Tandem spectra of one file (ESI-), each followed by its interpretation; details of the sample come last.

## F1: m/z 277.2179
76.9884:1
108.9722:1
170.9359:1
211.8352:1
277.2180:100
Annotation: Tentative composition C18H29O2-. tR 430 s. Energy setting: 30.

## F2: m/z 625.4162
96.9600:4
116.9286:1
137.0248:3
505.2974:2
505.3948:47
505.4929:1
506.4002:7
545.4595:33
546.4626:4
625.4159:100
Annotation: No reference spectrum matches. Formula candidates: C35H61O7S- 0.09. Losses from the precursor: SO3 to 545.4595. tR 431 s. Energy setting: 30.

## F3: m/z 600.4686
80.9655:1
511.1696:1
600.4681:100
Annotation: Tentative composition C34H66NO5S-. Estimated probability 0.59. tR 431 s. Energy setting: 30.
Peak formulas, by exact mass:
- m/z 80.9655 HO3S-
- m/z 600.4681 C34H66NO5S- precursor

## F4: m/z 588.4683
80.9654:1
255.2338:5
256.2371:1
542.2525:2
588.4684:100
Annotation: Tentative composition C33H66NO5S-. Estimated probability 0.58. tR 432 s. Energy setting: 30.
Peak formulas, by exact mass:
- m/z 80.9654 HO3S-
- m/z 255.2338 C16H31O2-
- m/z 588.4684 C33H66NO5S- precursor

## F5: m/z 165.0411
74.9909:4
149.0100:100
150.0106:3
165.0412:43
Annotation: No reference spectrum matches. Formula candidates: C6H13OS2- 0.37. tR 434 s. Energy setting: 30.

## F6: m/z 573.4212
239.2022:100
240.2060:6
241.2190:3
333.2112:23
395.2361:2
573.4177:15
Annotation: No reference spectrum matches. Formula candidates: C32H61O6S- 0.35. tR 435 s. Energy setting: 30.

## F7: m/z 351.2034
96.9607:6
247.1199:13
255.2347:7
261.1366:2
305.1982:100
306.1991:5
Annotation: Ion formula C16H31O8-; adduct and structure open. This scan alone may not settle the call. Estimated probability 0.90. tR 435 s. Energy setting: 30.
Peak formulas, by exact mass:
- m/z 247.1199 C11H19O6-
- m/z 305.1982 C15H29O6-

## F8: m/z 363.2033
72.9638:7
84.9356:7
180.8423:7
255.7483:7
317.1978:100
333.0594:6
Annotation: Tentative composition C17H31O8-. Estimated probability 0.73. tR 435 s. Energy setting: 30.
Peak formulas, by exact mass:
- m/z 317.1978 C16H29O6-

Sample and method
Sample origin: Staphylococcus xylosus
Mass spectrometer: Thermo Orbitrap Exploris 120
Group: psychrophile
Strain: isolate E63
Treatment: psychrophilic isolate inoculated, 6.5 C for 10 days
Material: sterilized milk culture
Method: negative ion mode
Sample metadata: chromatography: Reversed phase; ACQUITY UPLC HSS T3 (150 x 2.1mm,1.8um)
Title: Community structure and metabolite profiles of psychrophiles and thermophiles in bovine raw milk from arid inland areas
